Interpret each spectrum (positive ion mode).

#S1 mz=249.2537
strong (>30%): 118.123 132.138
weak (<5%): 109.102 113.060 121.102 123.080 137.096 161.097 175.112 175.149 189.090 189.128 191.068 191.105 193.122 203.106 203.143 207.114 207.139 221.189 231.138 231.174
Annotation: By mass alone: 132.138 C7H18NO+, 118.123 C6H16NO+. RT 1798 s.

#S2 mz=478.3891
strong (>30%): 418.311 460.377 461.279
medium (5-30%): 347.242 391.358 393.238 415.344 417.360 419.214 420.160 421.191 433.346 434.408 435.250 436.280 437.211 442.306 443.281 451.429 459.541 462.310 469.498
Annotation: Best ion formula, uncertain: C29H52NO4+. RT 1799 s.

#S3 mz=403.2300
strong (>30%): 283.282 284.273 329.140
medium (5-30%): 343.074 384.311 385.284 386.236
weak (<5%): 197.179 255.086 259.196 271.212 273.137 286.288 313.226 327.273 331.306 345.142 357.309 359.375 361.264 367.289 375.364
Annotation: Best ion formula, uncertain: C20H35O8+. A better scan would help confirm this. RT 1844 s.

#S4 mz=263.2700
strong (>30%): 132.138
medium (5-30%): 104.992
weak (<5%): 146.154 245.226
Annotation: Best ion formula, uncertain: C14H35N2O2+. Estimated probability 0.74. RT 1860 s.
Fragment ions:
- m/z 132.138 C7H18NO+

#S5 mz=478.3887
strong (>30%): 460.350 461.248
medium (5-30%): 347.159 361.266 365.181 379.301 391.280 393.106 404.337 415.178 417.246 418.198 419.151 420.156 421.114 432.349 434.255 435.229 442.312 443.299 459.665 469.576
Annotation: Best ion formula, uncertain: C29H52NO4+. RT 1909 s.

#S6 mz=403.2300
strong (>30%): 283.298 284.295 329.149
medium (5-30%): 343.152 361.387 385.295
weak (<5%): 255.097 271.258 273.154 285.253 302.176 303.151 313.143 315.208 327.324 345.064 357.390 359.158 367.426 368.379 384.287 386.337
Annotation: Best ion formula, uncertain: C20H35O8+. A better scan would help confirm this. RT 1915 s.

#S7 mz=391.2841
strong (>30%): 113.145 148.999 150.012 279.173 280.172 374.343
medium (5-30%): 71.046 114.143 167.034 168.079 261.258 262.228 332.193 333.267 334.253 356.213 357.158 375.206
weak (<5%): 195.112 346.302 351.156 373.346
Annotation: Best ion formula, uncertain: C24H39O4+. Some main peaks are unassigned, so the spectrum may be mixed. RT 1922 s.

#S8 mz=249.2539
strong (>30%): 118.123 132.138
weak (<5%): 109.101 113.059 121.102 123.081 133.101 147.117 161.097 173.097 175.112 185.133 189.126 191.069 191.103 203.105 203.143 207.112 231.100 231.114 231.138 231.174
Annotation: By mass alone: 132.138 C7H18NO+, 118.123 C6H16NO+. RT 1927 s.

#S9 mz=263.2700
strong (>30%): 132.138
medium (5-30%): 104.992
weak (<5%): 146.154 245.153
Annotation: Best ion formula, uncertain: C14H35N2O2+. Estimated probability 0.74. RT 1939 s.
Fragment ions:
- m/z 132.138 C7H18NO+

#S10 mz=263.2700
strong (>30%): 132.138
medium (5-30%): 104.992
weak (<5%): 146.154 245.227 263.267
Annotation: Best ion formula, uncertain: C14H35N2O2+. Estimated probability 0.74. RT 2010 s.
Fragment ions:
- m/z 132.138 C7H18NO+
- m/z 263.267 precursor

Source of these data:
Sample origin: Homo sapiens
MS platform: LTQ Velos ETD
Study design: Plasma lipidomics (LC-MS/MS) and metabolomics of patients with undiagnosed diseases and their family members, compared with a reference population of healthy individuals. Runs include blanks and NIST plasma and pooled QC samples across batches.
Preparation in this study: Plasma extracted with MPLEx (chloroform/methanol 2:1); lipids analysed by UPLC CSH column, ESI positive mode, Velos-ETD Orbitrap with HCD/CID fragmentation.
Material: blood plasma
Method: LC-MS/MS lipidomics, positive mode
Project: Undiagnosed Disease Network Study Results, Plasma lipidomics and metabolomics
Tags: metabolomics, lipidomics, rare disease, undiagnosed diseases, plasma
